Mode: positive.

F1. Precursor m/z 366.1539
137.046, 89 "C5H5N4O+" | 114.066, 100 "C4H8N3O+" | 86.071, 7 "C3H8N3+" | 44.049, 30 "C2H6N+"
Result: Best ion formula, uncertain: C14H20N7O5+. Estimated probability 0.58. It comes off at 10.2 min.
Possible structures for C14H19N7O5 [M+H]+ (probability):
- CN(CC(=O)OCC1OC(n2cnc3c(=O)[nH]cnc32)CC1O)C(=N)N (in silico): 0.11
- not listed: 0.89

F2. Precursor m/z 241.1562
98.097, 3 | 84.081, 29 "C5H10N+" | 72.080, 5 "C4H10N+" | 70.065, 13 "C4H8N+" | 58.065, 100 "C3H8N+" | 42.034, 4
Result: Ion formula C12H21N2O3+; adduct and structure open. Estimated probability 0.99. It comes off at 10.4 min.
Possible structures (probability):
- N,N-dimethyl-prolyl-proline, C[N+]1(C)CCCC1C(=O)N1CCCC1C(=O)O as [M]+: 0.30
- CN(C)CC1(C(=O)N2CCCC2C(=O)O)CC1 as [M+H]+ (in silico): 0.03
- CN(C)CCC=CC(=O)N1CCCC1C(=O)O as [M+H]+ (in silico): 0.03
- not listed: 0.64

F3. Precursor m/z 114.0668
114.066, 99 "C4H8N3O+ precursor" | 86.071, 16 "C3H8N3+ (CO lost)" | 44.049, 100 "C2H6N+ (C2H2N2O lost)"
Result: [M+H]+ of C4H7N3O, probably Creatinine, CN1CC(=O)NC1=N. Estimated probability 0.85. It comes off at 10.5 min.
Possible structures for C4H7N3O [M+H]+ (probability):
- Creatinine, CN1CC(=O)NC1=N: 0.85
- not listed: 0.15

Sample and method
Organism: Mus musculus
Mass spectrometer: Agilent 6545 series quadrupole
Preparation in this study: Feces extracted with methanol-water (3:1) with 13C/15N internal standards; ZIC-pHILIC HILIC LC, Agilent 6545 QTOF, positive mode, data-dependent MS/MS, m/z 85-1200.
Mouse group: B
Time: day 7
Strain: C57BL/6
Material: feces
Study: Microbe-metabolite associations linked to the rebounding murine gut microbiome post-colonization with vancomycin resistant Enterococcus faecium
